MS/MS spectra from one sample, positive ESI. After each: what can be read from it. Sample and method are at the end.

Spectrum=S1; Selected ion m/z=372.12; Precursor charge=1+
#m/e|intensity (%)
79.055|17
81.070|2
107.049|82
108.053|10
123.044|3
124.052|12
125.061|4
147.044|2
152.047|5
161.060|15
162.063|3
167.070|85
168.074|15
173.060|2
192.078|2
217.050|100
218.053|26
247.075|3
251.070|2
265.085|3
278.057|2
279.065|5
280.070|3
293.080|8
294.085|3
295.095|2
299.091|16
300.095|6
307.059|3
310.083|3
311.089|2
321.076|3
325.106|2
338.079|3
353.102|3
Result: Likely calcium adduct ion: CaC14H24N2O7+. Estimated probability 0.58. It comes off at 407 s.

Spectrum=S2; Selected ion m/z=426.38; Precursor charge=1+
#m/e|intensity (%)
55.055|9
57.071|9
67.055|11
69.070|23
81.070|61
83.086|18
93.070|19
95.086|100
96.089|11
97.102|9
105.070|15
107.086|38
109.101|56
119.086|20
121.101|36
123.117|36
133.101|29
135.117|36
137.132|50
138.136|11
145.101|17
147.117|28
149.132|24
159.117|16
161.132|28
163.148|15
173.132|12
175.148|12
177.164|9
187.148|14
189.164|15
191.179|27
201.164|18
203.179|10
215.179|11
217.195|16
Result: By mass alone: 173.132 C13H17+, 163.148 C12H19+, 161.132 C12H17+, 159.117 C12H15+, 149.132 C11H17+, 147.117 C11H15+, 145.101 C11H13+, 137.132 C10H17+, 123.117 C9H15+, 119.086 C9H11+, 109.101 C8H13+, 107.086 C8H11+, 105.070 C8H9+, 97.102 C7H13+, 95.086 C7H11+, 93.070 C7H9+, 83.086 C6H11+, 81.070 C6H9+, 69.070 C5H9+, 67.055 C5H7+. It comes off at 405 s.

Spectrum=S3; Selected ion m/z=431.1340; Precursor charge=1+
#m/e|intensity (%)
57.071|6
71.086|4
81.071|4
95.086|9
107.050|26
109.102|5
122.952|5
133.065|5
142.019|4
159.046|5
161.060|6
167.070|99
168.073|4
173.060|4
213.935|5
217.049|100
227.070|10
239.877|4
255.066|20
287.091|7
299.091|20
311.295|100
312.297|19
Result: By mass alone: 107.050 C7H7O+, 95.086 C7H11+. It comes off at 410 s.

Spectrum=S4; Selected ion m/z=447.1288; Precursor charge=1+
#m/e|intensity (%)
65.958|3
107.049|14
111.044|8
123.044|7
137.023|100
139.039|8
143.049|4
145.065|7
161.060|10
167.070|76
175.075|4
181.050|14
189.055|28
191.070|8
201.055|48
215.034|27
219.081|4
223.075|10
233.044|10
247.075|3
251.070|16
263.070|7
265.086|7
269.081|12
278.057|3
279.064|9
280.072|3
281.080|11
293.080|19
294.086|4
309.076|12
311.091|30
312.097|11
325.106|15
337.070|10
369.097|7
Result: By mass alone: 145.065 C10H9O+, 139.039 C7H7O3+, 123.044 C7H7O2+, 111.044 C6H7O2+, 107.049 C7H7O+. It comes off at 404 s.

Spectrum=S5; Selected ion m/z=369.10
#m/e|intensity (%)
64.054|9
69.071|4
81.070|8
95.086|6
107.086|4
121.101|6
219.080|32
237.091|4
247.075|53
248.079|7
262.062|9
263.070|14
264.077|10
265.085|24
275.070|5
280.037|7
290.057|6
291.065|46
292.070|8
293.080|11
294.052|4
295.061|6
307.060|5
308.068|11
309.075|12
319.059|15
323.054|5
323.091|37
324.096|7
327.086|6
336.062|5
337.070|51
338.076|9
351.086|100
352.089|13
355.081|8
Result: By mass alone: 95.086 C7H11+, 81.070 C6H9+. It comes off at 408 s.

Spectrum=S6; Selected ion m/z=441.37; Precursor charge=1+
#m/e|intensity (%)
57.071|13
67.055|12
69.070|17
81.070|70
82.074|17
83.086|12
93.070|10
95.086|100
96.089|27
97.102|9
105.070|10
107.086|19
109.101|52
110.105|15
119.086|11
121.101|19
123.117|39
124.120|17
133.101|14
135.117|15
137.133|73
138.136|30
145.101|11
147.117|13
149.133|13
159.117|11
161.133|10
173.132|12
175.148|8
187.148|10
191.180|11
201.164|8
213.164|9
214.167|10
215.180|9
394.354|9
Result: By mass alone: 173.132 C13H17+, 161.133 C12H17+, 159.117 C12H15+, 149.133 C11H17+, 147.117 C11H15+, 145.101 C11H13+, 137.133 C10H17+, 123.117 C9H15+, 119.086 C9H11+, 109.101 C8H13+, 107.086 C8H11+, 105.070 C8H9+, 97.102 C7H13+, 95.086 C7H11+, 93.070 C7H9+, 83.086 C6H11+, 81.070 C6H9+, 69.070 C5H9+, 67.055 C5H7+. It comes off at 408 s.

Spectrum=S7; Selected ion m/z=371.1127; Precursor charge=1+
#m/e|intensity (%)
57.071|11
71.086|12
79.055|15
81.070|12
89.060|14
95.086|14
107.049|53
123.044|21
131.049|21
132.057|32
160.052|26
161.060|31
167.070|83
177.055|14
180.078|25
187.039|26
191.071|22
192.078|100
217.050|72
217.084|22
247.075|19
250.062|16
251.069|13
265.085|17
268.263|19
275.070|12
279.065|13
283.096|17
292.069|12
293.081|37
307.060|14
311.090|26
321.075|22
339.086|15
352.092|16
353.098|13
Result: By mass alone: 131.049 C9H7O+, 123.044 C7H7O2+, 107.049 C7H7O+, 95.086 C7H11+, 89.060 C4H9O2+, 81.070 C6H9+, 79.055 C6H7+, 71.086 C5H11+. It comes off at 404 s.

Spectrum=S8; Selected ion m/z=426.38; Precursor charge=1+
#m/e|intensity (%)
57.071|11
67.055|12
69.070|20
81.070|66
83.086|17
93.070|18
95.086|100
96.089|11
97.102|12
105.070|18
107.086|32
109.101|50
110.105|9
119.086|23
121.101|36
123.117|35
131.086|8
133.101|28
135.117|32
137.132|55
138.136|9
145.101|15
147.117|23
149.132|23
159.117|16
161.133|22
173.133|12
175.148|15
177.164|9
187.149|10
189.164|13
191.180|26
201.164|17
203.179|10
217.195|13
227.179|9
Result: By mass alone: 173.133 C13H17+, 161.133 C12H17+, 159.117 C12H15+, 149.132 C11H17+, 147.117 C11H15+, 145.101 C11H13+, 137.132 C10H17+, 131.086 C10H11+, 123.117 C9H15+, 119.086 C9H11+, 109.101 C8H13+, 107.086 C8H11+, 105.070 C8H9+, 97.102 C7H13+, 95.086 C7H11+, 93.070 C7H9+, 83.086 C6H11+, 81.070 C6H9+, 69.070 C5H9+. It comes off at 408 s.

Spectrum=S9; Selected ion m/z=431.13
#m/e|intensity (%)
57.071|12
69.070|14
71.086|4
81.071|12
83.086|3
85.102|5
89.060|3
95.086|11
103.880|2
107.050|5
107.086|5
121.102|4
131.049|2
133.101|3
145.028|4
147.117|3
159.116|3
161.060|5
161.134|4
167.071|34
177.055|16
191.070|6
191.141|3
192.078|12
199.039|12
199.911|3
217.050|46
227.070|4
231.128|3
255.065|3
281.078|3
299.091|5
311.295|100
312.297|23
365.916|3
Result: By mass alone: 107.086 C8H11+, 95.086 C7H11+, 81.071 C6H9+, 69.070 C5H9+. It comes off at 407 s.

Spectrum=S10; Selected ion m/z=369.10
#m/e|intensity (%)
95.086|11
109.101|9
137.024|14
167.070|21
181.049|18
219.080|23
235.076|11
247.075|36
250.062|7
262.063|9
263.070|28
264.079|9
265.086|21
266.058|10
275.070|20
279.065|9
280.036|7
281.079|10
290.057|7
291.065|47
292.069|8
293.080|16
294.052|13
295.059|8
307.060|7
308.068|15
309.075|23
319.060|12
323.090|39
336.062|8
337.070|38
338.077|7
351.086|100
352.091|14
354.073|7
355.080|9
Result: By mass alone: 109.101 C8H13+, 95.086 C7H11+. It comes off at 404 s.

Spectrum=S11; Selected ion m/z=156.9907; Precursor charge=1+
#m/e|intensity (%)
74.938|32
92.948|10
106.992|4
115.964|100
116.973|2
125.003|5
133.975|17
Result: Likely inorganic or metal-containing ion. Estimated probability 0.80. It comes off at 404 s.

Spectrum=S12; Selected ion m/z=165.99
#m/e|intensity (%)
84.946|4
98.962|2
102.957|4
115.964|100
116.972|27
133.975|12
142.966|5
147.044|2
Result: Likely inorganic or metal-containing ion. Estimated probability 0.80. It comes off at 403 s.

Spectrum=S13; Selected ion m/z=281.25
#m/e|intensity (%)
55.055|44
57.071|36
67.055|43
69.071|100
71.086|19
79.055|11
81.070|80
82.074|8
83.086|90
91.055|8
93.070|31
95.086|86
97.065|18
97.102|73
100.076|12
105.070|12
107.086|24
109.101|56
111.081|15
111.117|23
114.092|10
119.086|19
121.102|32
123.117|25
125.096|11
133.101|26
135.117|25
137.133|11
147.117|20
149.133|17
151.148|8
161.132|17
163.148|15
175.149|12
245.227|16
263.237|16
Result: By mass alone: 83.086 C6H11+, 81.070 C6H9+, 79.055 C6H7+. It comes off at 409 s.

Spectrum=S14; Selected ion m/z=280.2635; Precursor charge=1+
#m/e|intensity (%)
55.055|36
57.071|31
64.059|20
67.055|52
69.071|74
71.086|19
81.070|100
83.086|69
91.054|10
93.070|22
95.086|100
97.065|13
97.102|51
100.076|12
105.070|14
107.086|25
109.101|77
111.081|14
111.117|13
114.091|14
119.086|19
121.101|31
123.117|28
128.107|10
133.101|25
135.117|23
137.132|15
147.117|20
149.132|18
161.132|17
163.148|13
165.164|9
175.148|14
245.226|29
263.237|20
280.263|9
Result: By mass alone: 165.164 C12H21+, 163.148 C12H19+, 149.132 C11H17+, 137.132 C10H17+, 128.107 C7H14NO+, 123.117 C9H15+, 114.091 C6H12NO+, 111.117 C8H15+, 111.081 C7H11O+, 109.101 C8H13+, 107.086 C8H11+, 100.076 C5H10NO+, 97.102 C7H13+, 97.065 C6H9O+, 95.086 C7H11+, 93.070 C7H9+, 83.086 C6H11+, 81.070 C6H9+, 71.086 C5H11+. It comes off at 408 s.

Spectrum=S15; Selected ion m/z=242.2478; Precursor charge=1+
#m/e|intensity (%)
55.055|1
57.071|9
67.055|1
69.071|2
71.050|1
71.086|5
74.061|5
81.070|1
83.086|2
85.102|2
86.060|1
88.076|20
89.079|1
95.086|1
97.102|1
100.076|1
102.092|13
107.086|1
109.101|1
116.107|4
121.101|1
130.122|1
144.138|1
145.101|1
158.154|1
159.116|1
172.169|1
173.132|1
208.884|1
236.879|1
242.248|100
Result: By mass alone: 130.122 C7H16NO+, 116.107 C6H14NO+, 102.092 C5H12NO+, 100.076 C5H10NO+, 88.076 C4H10NO+, 85.102 C6H13+, 83.086 C6H11+, 74.061 C3H8NO+, 71.086 C5H11+, 69.071 C5H9+. It comes off at 404 s.

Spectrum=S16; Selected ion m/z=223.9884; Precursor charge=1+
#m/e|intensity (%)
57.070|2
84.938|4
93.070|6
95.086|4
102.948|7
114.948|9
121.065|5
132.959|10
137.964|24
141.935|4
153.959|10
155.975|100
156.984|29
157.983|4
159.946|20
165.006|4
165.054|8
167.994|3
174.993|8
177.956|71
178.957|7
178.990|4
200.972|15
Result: Likely inorganic or metal-containing ion. Estimated probability 0.80. It comes off at 402 s.

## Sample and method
Organism: Euphorbiaceae
Mass spectrometer: Q-Exactive Plus
Preparation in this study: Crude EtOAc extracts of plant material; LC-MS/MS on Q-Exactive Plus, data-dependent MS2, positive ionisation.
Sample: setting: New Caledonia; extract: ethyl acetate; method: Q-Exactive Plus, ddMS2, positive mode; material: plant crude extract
Data set: New Caledonian Euphorbiaceae part2
Repository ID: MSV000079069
